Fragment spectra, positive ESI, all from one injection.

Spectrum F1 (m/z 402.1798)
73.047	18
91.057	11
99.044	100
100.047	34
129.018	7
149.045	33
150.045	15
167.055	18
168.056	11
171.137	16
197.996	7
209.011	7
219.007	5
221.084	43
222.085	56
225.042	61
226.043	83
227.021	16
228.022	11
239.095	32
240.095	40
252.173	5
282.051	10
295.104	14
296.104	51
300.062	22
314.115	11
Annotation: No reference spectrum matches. No confident formula. By mass alone: 171.137 C10H19O2+, 129.018 C5H5O4+, 99.044 C5H7O2+. Retention 1818 s.

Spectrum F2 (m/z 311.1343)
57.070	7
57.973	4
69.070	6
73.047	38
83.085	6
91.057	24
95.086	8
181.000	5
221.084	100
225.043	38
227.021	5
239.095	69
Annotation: Reads as siloxane background ion. Retention 1816 s.

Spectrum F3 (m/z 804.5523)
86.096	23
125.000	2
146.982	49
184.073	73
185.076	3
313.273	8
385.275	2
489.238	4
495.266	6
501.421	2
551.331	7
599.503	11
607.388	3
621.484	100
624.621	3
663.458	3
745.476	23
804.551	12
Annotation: Best ion formula, uncertain: C44H80NNaO8P+. Class: Glycerophospholipids. Retention 1808 s.
Fragment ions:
  86.096 C5H12N+
  146.982 C2H5NaO4P+
  313.273 C19H37O3+
  599.503 C39H67O4+
  745.476 C41H71NaO8P+ (loss of C3H9N)
  804.551 precursor

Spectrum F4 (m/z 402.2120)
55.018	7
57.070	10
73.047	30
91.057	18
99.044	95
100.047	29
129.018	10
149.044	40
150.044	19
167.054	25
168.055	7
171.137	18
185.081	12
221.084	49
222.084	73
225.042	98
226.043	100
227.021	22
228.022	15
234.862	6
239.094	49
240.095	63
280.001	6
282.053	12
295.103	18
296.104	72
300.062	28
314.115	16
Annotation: Reads as siloxane background ion. A better scan would help confirm this. Retention 1815 s.

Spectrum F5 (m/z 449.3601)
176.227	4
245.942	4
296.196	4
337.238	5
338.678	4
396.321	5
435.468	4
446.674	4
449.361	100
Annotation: The ion is C26H50NaO4+. This ion alone may not settle the call. Retention 1825 s.

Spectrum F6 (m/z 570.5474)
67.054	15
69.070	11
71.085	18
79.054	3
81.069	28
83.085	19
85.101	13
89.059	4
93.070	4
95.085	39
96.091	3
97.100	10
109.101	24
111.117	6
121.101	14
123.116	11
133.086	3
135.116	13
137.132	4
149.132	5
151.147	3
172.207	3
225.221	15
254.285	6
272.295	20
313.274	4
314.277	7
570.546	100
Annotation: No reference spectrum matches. Ranked ion formulas (unconfirmed): C35H72NO4+ (87% of fragment height). By mass alone: 149.132 C11H17+, 137.132 C10H17+, 135.116 C10H15+, 133.086 C6H13O3+, 123.116 C9H15+, 121.101 C9H13+, 111.117 C8H15+, 109.101 C8H13+, 97.100 C7H13+, 95.085 C7H11+, 93.070 C7H9+, 89.059 C4H9O2+, 85.101 C6H13+, 83.085 C6H11+, 81.069 C6H9+, 79.054 C6H7+, 71.085 C5H11+, 69.070 C5H9+, 67.054 C5H7+. Retention 1824 s.

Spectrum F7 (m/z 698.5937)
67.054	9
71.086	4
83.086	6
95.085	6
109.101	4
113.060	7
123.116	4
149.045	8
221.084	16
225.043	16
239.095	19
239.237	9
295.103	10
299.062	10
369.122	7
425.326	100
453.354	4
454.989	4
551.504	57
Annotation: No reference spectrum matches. No confident formula. By mass alone: 113.060 C6H9O2+, 95.085 C7H11+, 83.086 C6H11+, 67.054 C5H7+. Retention 1809 s.

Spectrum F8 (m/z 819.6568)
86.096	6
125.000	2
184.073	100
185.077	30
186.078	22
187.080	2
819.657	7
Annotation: Ion C45H92N2O8P+, likely [M+NH4]+ of C45H88NO8P; structure open. Retention 1825 s.
Fragment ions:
  86.096 C5H12N+
  184.073 C5H15NO4P+
  819.657 precursor

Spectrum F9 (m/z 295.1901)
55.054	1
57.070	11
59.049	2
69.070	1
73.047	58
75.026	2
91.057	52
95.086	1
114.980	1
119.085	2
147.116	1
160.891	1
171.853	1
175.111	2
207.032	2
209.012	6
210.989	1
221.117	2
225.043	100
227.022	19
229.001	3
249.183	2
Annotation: Reads as siloxane background ion. Retention 1810 s.

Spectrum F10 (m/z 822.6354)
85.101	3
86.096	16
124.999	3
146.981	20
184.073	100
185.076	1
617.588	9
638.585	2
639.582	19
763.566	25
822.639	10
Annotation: Likely the lipid PC O-40:5 (C48H88NO7P, [M+H]+). Retention 1813 s.
Fragment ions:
  86.096 C5H12N+
  184.073 C5H15NO4P+
  639.582 C40H80O3P+ (loss of C8H9NO4)
  822.639 precursor

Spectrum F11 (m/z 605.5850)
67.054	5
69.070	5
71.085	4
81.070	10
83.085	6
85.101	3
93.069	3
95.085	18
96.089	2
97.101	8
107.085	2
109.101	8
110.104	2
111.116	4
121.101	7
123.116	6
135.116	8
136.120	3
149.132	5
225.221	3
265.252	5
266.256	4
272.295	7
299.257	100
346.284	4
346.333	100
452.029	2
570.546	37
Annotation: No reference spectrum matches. No confident formula. Losses from the precursor: H2O + NH3 to 570.546. By mass alone: 135.116 C10H15+, 123.116 C9H15+, 121.101 C9H13+, 109.101 C8H13+, 97.101 C7H13+, 95.085 C7H11+, 83.085 C6H11+, 81.070 C6H9+, 69.070 C5H9+, 67.054 C5H7+. Retention 1820 s.

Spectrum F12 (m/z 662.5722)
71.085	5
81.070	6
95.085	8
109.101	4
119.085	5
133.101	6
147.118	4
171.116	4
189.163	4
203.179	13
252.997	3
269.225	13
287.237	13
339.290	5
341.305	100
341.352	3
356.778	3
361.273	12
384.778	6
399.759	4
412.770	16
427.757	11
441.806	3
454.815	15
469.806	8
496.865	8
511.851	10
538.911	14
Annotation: Best ion formula, uncertain: C41H76NO5+. Retention 1824 s.
Fragment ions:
  71.085 C5H11+
  81.070 C6H9+
  95.085 C7H11+
  109.101 C8H13+
  119.085 C9H11+
  133.101 C10H13+
  171.116 C13H15+
  189.163 C14H21+
  203.179 C15H23+
  269.225 C20H29+
  287.237 C20H31O+
  341.305 C21H41O3+
  361.273 C23H37O3+

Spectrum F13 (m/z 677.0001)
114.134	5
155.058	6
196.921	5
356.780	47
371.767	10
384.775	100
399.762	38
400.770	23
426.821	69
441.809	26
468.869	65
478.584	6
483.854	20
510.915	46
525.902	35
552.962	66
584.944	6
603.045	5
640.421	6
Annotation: Reads as inorganic or metal-containing ion. Retention 1820 s.

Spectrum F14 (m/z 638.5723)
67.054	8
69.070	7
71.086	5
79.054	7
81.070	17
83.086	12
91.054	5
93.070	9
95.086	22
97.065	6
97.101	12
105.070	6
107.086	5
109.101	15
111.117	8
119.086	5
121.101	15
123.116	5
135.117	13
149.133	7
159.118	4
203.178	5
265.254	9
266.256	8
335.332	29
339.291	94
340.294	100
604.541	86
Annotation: The ion is C39H76NO5+. Class: Glycerolipids. Retention 1818 s.
Fragment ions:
  67.054 C5H7+
  69.070 C5H9+
  71.086 C5H11+
  79.054 C6H7+
  81.070 C6H9+
  83.086 C6H11+
  91.054 C7H7+
  93.070 C7H9+
  95.086 C7H11+
  97.065 C6H9O+
  97.101 C7H13+
  105.070 C8H9+
  107.086 C8H11+
  109.101 C8H13+
  111.117 C8H15+
  119.086 C9H11+
  121.101 C9H13+
  123.116 C9H15+
  135.117 C10H15+
  149.133 C11H17+
  203.178 C15H23+
  339.291 C24H37N+•
  604.541 C39H72O4+•

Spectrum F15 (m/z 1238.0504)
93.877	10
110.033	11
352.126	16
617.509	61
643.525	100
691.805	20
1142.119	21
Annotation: Best ion formula, uncertain: C78H141O10+. This ion alone may not settle the call. Much of the strong signal is not assigned to this ion. Retention 1824 s.

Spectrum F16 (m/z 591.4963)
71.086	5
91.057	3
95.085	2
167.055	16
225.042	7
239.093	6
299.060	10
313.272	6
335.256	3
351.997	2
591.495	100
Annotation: The ion is C35H68NaO5+. This ion alone may not settle the call. Retention 1824 s.

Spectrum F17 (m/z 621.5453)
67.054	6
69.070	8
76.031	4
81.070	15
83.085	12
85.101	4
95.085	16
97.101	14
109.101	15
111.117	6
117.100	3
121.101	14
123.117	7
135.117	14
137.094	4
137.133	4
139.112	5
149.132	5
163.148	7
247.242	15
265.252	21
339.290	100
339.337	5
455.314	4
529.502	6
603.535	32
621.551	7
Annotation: The ion is C39H73O5+. Class: Glycerolipids. Retention 1826 s.
Fragment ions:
  67.054 C5H7+
  69.070 C5H9+
  81.070 C6H9+
  83.085 C6H11+
  85.101 C6H13+
  95.085 C7H11+
  97.101 C7H13+
  109.101 C8H13+
  111.117 C8H15+
  121.101 C9H13+
  123.117 C9H15+
  135.117 C10H15+
  139.112 C9H15O+
  149.132 C11H17+
  163.148 C12H19+
  247.242 C18H31+
  265.252 C18H33O+

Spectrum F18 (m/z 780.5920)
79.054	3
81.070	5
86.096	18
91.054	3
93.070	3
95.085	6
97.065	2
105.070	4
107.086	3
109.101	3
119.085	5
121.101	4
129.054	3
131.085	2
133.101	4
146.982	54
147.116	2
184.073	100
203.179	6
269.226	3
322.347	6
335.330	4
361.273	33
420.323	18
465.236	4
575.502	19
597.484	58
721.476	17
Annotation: Best ion formula, uncertain: C45H83NO7P+. Retention 1811 s.
Fragment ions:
  81.070 C6H9+
  86.096 C5H12N+
  95.085 C7H11+
  119.085 C9H11+
  121.101 C9H13+
  184.073 C5H15NO4P+
  203.179 C15H23+
  322.347 C22H44N+
  361.273 C23H37O3+
  420.323 C22H47NO4P+
  575.502 C37H67O4+
  597.484 C32H70O7P+ (loss of C13H13N)

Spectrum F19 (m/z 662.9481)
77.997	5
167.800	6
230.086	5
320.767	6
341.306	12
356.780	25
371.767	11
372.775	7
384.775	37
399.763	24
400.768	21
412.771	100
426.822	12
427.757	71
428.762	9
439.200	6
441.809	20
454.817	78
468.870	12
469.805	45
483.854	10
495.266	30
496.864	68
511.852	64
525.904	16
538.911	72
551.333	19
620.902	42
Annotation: Reads as inorganic or metal-containing ion. Retention 1819 s.

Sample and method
Source: Homo sapiens
Mass spectrometer: Orbitrap Eclipse
Preparation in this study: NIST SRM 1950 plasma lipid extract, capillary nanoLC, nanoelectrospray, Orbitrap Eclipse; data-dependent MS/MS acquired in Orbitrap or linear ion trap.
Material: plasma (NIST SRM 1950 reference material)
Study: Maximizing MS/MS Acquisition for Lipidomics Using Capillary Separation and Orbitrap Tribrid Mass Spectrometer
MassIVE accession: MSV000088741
